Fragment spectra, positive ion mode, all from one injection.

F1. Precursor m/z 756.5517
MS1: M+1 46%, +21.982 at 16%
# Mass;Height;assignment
86.097;37;
184.074;1000;C5H15NO4P+
ID: C42H79NO8P+; most likely C42H78NO8P as [M+H]+. No structure assigned. Likely class: Glycerophospholipids. RT = 456 s Energy setting: 27.5.

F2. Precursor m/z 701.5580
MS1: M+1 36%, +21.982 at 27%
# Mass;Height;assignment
86.097;37;
184.074;1000;C5H15NO4P+
ID: Likely the lipid SM 34:2;O2 (C39H77N2O6P, [M+H]+). RT = 456 s Energy setting: 27.5.

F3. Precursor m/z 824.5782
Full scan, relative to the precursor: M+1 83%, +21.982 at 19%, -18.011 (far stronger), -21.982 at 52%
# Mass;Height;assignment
91.951;202;
98.060;45;C5H8NO+
182.203;55;
184.074;1000;C5H15NO4P+
ID: Likely the lipid PC 38:5;O (C46H82NO9P, [M+H]+). RT = 457 s Energy setting: 27.5.

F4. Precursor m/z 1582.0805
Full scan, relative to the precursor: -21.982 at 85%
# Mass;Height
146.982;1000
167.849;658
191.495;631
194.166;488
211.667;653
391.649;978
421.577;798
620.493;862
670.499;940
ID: Tentative composition C88H156N2NaO16P2+. This ion alone may not settle the call. Some main peaks are unassigned, so the spectrum may be mixed. RT = 454 s Energy setting: 27.5.

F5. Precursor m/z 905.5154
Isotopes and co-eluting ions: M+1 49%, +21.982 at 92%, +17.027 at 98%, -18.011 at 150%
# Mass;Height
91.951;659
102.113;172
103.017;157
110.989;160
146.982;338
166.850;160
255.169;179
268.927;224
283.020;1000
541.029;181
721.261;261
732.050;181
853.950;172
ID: C47H79NaO13P+; most likely C47H79O13P as [M+Na]+. No structure assigned. Some main peaks are unassigned, so the spectrum may be mixed. RT = 458 s Energy setting: 27.5.

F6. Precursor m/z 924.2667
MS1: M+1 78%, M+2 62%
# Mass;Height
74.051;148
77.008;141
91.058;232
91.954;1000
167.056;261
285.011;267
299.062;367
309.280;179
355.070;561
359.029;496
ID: Reads as siloxane background ion. RT = 451 s Energy setting: 27.5.

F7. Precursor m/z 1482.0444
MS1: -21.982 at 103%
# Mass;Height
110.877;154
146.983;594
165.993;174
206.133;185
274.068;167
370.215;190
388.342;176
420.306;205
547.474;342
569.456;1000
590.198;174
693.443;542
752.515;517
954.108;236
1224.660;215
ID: Tentative composition C80H152N2NaO16P2+. This ion alone may not settle the call. Some main peaks are unassigned, so the spectrum may be mixed. RT = 451 s Energy setting: 27.5.

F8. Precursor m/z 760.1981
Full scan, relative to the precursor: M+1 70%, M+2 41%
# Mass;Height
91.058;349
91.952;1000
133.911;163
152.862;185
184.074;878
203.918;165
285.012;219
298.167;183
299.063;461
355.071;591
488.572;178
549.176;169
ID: Reads as siloxane background ion. RT = 452 s Energy setting: 27.5.

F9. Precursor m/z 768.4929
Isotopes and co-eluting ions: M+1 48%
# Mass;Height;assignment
86.097;214;C5H12N+
91.919;49;
91.948;96;
91.954;144;
97.863;48;
152.814;54;
162.956;437;C2H5KO4P+
184.074;1000;
371.267;61;
700.758;65;
ID: C40H76KNO8P+; most likely C40H76NO8P as [M+K]+. No structure assigned. Likely class: Glycerophospholipids. This ion alone may not settle the call. RT = 454 s Energy setting: 27.5.

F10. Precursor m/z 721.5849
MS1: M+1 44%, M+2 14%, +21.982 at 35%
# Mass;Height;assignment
184.074;1000;C5H15NO4P+
ID: Likely the lipid SM 34:0;O3 (C39H81N2O7P, [M+H]+). This scan alone may not settle the call. RT = 458 s Energy setting: 27.5.

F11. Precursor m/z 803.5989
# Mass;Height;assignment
86.097;214;C5H12N+
91.952;67;
146.982;378;
184.074;1000;C5H15NO4P+
311.260;37;
598.492;38;
619.468;51;
620.475;402;
744.467;53;
ID: Tentatively the lipid SM 42:7;O2 (C47H83N2O6P, [M+H]+). The spectrum may be mixed. RT = 459 s Energy setting: 27.5.

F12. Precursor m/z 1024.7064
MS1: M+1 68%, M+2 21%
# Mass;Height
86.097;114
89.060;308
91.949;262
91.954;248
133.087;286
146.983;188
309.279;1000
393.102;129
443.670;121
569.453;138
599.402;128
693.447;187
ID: Low-mass fragments fit 89.060 C4H9O2+, 86.097 C5H12N+. RT = 457 s Energy setting: 27.5.

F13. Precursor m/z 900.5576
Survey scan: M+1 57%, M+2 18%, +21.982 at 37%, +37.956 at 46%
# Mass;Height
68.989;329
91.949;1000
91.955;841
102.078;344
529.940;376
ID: Tentative composition C47H83NO13P+. This ion alone may not settle the call. Some main peaks are unassigned, so the spectrum may be mixed. RT = 454 s Energy setting: 27.5.

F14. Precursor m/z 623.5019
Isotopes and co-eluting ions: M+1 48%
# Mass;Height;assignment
55.055;121;C4H7+
57.070;525;C4H9+
67.055;734;C5H7+
69.070;303;C5H9+
71.086;456;C5H11+
79.055;423;C6H7+
81.070;808;C6H9+
83.086;273;C6H11+
85.101;441;C6H13+
91.055;702;C7H7+
91.949;122;
91.955;144;
93.070;442;C7H9+
95.086;1000;C7H11+
97.065;98;C6H9O+
97.102;133;C7H13+
105.070;464;C8H9+
107.086;219;C8H11+
109.102;462;C8H13+
117.070;218;C9H9+
119.086;394;C9H11+
121.102;270;C9H13+
123.117;202;C9H15+
129.070;116;C10H9+
131.086;258;C10H11+
133.102;271;C10H13+
135.117;162;C10H15+
137.133;108;C10H17+
143.086;117;C11H11+
145.102;168;C11H13+
157.102;126;C12H13+
159.117;165;C12H15+
175.149;120;C13H19+
203.180;112;C15H23+
337.275;234;C21H37O3+
623.501;279;C41H67O4+ (precursor)
ID: Tentative composition C41H67O4+. RT = 451 s Energy setting: 27.5.

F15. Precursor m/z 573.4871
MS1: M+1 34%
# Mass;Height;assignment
63.053;270;
67.055;397;C5H7+
69.070;433;C5H9+
71.086;328;C5H11+
79.054;279;C6H7+
81.070;1000;C6H9+
91.950;881;
93.070;441;C7H9+
95.086;746;C7H11+
109.102;375;C8H13+
121.102;302;C9H13+
185.825;270;
200.771;257;
220.917;304;
310.081;283;
313.276;305;C19H37O3+
431.658;309;
573.490;377;C37H65O4+ (precursor)
ID: Tentative composition C37H65O4+. RT = 452 s Energy setting: 27.5.

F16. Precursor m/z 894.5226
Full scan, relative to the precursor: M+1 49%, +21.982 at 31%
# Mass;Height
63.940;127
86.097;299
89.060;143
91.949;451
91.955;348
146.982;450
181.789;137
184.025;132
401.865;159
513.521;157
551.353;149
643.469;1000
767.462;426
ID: Low-mass fragments fit 89.060 C4H9O2+, 86.097 C5H12N+. RT = 459 s Energy setting: 27.5.

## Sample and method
Instrument: Thermo Q Exactive Orbitrap
Study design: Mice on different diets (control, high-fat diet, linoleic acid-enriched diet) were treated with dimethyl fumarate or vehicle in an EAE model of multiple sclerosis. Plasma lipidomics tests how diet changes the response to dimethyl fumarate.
Run type: pooled QC
Run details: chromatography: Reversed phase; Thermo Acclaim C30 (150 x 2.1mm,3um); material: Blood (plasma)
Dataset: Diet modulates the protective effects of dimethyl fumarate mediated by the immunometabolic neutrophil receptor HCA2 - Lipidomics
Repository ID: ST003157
